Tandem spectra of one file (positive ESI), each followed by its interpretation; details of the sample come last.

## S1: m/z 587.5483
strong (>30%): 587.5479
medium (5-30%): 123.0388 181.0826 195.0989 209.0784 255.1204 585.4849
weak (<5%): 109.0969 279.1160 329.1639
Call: Ion formula probably C36H72N2NaO2+. This ion alone may not settle the call. tR 12.0 min.

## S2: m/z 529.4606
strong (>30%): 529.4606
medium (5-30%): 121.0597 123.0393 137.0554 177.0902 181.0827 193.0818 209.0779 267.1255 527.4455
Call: Ion formula probably C33H62NaO3+. This ion alone may not settle the call. tR 12.0 min.

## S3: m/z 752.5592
strong (>30%): 184.0722 361.2757 [C26H35N+•]
medium (5-30%): 95.0815 123.0396 137.0541 164.0054 203.1775 330.2788 [C22H36NO+] 337.2718 392.2869
Call: Ion formula probably C41H80NNaO7P+. Class: Glycerophospholipids. tR 12.1 min.

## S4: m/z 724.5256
strong (>30%): 95.0809 184.0721 337.2754 [C24H35N+•] 339.2909 [C24H37N+•]
medium (5-30%): 123.0381 137.0547 164.0076 [C2H8NNaO4P+] 181.0815 279.2671 [C19H35O+] 361.2756 [C26H35N+•]
Call: Ion formula probably C39H76NNaO7P+. tR 12.1 min.

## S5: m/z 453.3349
strong (>30%): 187.0355 [C9H8NaO3+]
medium (5-30%): 121.0589 123.0379 137.0541 193.0823 [C9H14NaO3+] 207.0968 209.0807 263.1269 323.1453 451.2360
Call: Ion formula probably C28H46NaO3+. This ion alone may not settle the call. tR 12.2 min.

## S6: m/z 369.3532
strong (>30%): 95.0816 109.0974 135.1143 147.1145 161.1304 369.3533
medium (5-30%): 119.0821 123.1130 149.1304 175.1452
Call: The ion is C27H45+. A better scan would help confirm this. Some main peaks are unassigned, so the spectrum may be mixed. tR 12.5 min.

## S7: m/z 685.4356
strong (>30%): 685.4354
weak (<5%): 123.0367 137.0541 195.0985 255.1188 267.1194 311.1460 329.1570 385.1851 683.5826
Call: The ion is C42H63NaO4P+. This ion alone may not settle the call. tR 13.7 min.

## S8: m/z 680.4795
strong (>30%): 495.2659 [C30H40O4P+] 496.2698 551.3296 [C34H48O4P+] 552.3321 607.3948
medium (5-30%): 123.0384 137.0532 439.2109 608.3926 663.4574
Call: [M+NH4]+ of C42H63O4P; probably Tris(2,4-di-tert-butylphenyl)phosphate, CC(C)(C)c1ccc(OP(=O)(Oc2ccc(C(C)(C)C)cc2C(C)(C)C)Oc2ccc(C(C)(C)C)cc2C(C)(C)C)c(C(C)(C)C)c1 or a near isomer. Class: Organic phosphoric acids and derivatives. tR 13.7 min.
Candidates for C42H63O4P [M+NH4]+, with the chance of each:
- Tris(2,4-di-tert-butylphenyl)phosphate, CC(C)(C)c1ccc(OP(=O)(Oc2ccc(C(C)(C)C)cc2C(C)(C)C)Oc2ccc(C(C)(C)C)cc2C(C)(C)C)c(C(C)(C)C)c1 (37%)
- other (63%)

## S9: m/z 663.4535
strong (>30%): 439.2024 [C26H32O4P+] 495.2670 [C30H40O4P+] 496.2702 551.3276 [C34H48O4P+]
medium (5-30%): 123.0387 137.0545 255.1206 383.1437 552.3305 607.3948
Call: [M+H]+ of C42H63O4P; probably Tris(2,4-di-tert-butylphenyl)phosphate, CC(C)(C)c1ccc(OP(=O)(Oc2ccc(C(C)(C)C)cc2C(C)(C)C)Oc2ccc(C(C)(C)C)cc2C(C)(C)C)c(C(C)(C)C)c1 or a near isomer. Class: Organic phosphoric acids and derivatives. tR 13.8 min.
Candidates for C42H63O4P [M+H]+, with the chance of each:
- Tris(2,4-di-tert-butylphenyl)phosphate, CC(C)(C)c1ccc(OP(=O)(Oc2ccc(C(C)(C)C)cc2C(C)(C)C)Oc2ccc(C(C)(C)C)cc2C(C)(C)C)c(C(C)(C)C)c1 (39%)
- other (61%)

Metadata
Organism or sample type: Homo sapiens
Acquired on: maXis
Clinical group: cystic fibrosis
Extract: ethyl acetate and methanol
Method: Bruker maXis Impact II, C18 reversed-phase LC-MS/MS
Material: sputum
Data set: Longitudinal CF Sputum Samples
Repository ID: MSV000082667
